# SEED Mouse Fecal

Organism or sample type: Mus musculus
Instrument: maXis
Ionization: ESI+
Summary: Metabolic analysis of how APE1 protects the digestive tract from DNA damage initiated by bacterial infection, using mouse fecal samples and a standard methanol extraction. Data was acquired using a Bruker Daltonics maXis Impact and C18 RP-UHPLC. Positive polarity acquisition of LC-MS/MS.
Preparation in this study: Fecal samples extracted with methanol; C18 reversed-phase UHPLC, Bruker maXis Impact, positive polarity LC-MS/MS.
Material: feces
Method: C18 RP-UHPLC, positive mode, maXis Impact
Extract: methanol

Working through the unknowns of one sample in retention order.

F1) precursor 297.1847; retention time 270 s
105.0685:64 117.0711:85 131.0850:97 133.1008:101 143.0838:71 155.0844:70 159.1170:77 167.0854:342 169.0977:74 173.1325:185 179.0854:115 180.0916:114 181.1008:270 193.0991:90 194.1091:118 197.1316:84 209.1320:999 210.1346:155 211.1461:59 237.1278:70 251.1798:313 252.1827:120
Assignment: Tentatively CC(C)c1ccc2c(c1)CCC1C3=C(CCC21C)C(=O)OC3 or a related isomer (C20H24O2, [M+H]+).
Candidates for C20H24O2 [M+H]+, with the chance of each: CC(C)c1ccc2c(c1)CCC1C3=C(CCC21C)C(=O)OC3, p=44%; other, p=56%
Peaks: 251.1798 = C19H23+ (loss of CH2O2); 237.1278 = C17H17O+ (loss of C3H8O); 211.1461 = C16H19+ (loss of C4H6O2); 209.1320 = C16H17+ (loss of C4H8O2); 197.1316 = C15H17+; 193.0991 = C15H13+; 181.1008 = C14H13+; 179.0854 = C14H11+; 173.1325 = C13H17+; 167.0854 = C13H11+; 159.1170 = C12H15+; 155.0844 = C12H11+; 143.0838 = C11H11+; 133.1008 = C10H13+; 131.0850 = C10H11+; 117.0711 = C9H9+; 105.0685 = C8H9+

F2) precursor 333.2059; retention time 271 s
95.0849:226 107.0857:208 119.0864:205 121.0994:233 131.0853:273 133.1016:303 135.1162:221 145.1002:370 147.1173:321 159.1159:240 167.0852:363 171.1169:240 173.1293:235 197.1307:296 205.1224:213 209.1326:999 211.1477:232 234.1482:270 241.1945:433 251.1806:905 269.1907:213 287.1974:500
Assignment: Likely formula C20H28O4 ([M+H]+, ion C20H29O4+).
Peaks: 287.1974 = C19H27O2+ (loss of CH2O2); 269.1907 = C19H25O+ (loss of CH2O2 + H2O); 251.1806 = C19H23+ (loss of CH6O4); 241.1945 = C18H25+ (loss of C2H4O4); 211.1477 = C16H19+; 205.1224 = C13H17O2+; 197.1307 = C15H17+; 171.1169 = C13H15+; 167.0852 = C13H11+; 159.1159 = C12H15+; 147.1173 = C11H15+; 145.1002 = C11H13+; 135.1162 = C10H15+; 133.1016 = C10H13+; 131.0853 = C10H11+; 121.0994 = C9H13+; 119.0864 = C9H11+; 107.0857 = C8H11+; 95.0849 = C7H11+

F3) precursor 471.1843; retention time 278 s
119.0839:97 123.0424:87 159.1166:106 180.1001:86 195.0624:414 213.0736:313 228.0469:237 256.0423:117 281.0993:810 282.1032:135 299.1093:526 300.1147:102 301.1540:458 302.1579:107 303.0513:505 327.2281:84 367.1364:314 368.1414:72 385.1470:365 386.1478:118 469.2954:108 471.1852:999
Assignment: Likely CC(O)CC(=O)OC(C)CC(=O)OC(C)CC(=O)OC(C)CC(=O)OC(C)CC(=O)O (C20H32O11, [M+Na]+). A better scan would help confirm this.
Candidates for C20H32O11 [M+Na]+, with the chance of each: CC(O)CC(=O)OC(C)CC(=O)OC(C)CC(=O)OC(C)CC(=O)OC(C)CC(=O)O, p=73%; other, p=27%
Peaks: 471.1852 = precursor; 195.0624 = C8H12NaO4+; 159.1166 = C12H15+

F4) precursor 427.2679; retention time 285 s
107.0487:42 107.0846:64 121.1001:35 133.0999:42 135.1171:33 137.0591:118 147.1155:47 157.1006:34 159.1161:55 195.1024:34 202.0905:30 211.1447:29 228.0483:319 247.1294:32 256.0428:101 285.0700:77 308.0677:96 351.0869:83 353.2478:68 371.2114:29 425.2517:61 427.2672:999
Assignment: By mass alone: 135.1171 C10H15+.

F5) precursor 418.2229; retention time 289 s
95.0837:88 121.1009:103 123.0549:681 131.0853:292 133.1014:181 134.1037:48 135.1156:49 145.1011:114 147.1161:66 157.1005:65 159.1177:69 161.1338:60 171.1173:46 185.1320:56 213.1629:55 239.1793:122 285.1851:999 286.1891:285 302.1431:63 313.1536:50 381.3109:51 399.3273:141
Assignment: Ion formula probably C23H32NO6+. A better scan would help confirm this.
Peaks: 285.1851 = C19H25O2+; 239.1793 = C18H23+; 213.1629 = C16H21+; 185.1320 = C14H17+; 171.1173 = C13H15+; 161.1338 = C12H17+; 159.1177 = C12H15+; 157.1005 = C12H13+; 147.1161 = C11H15+; 145.1011 = C11H13+; 135.1156 = C10H15+; 133.1014 = C10H13+; 131.0853 = C10H11+; 121.1009 = C9H13+; 95.0837 = C7H11+

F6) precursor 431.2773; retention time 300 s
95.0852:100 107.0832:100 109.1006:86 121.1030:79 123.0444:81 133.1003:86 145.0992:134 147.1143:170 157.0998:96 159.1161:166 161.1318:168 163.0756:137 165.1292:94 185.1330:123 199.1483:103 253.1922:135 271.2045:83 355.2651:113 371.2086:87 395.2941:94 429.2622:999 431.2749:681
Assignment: Ion formula probably C24H40NaO5+.
Peaks: 431.2749 = precursor; 355.2651 = C24H35O2+ (loss of H5NaO3); 199.1483 = C15H19+; 185.1330 = C14H17+; 163.0756 = C10H11O2+; 161.1318 = C12H17+; 159.1161 = C12H15+; 123.0444 = C7H7O2+; 109.1006 = C8H13+; 95.0852 = C7H11+

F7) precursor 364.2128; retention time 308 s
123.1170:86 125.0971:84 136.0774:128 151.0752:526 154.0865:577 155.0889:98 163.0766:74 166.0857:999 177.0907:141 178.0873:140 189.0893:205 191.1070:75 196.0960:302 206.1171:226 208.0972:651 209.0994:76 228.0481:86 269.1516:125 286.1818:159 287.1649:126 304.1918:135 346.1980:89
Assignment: Likely formula C20H29NO5 ([M+H]+, ion C20H30NO5+).
Peaks: 346.1980 = C20H28NO4+ (loss of H2O); 304.1918 = C18H26NO3+ (loss of C2H4O2); 287.1649 = C18H23O3+ (loss of C2H7NO2); 286.1818 = C18H24NO2+ (loss of C2H6O3); 269.1516 = C18H21O2+ (loss of C2H9NO3); 208.0972 = C11H14NO3+; 206.1171 = C12H16NO2+; 196.0960 = C10H14NO3+; 191.1070 = C12H15O2+; 189.0893 = C12H13O2+; 178.0873 = C10H12NO2+; 177.0907 = C11H13O2+; 166.0857 = C9H12NO2+; 163.0766 = C10H11O2+; 154.0865 = C8H12NO2+; 151.0752 = C9H11O2+; 125.0971 = C8H13O+; 123.1170 = C9H15+

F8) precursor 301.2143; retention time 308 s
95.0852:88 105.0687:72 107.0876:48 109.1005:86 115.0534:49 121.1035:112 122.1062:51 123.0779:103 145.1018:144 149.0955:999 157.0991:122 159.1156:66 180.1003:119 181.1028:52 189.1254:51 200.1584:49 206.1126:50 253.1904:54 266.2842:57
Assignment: Ion formula probably C20H29O2+. A better scan would help confirm this.
Peaks: 189.1254 = C13H17O+; 159.1156 = C12H15+; 157.0991 = C12H13+; 149.0955 = C10H13O+; 145.1018 = C11H13+; 115.0534 = C9H7+; 109.1005 = C8H13+; 105.0687 = C8H9+; 95.0852 = C7H11+
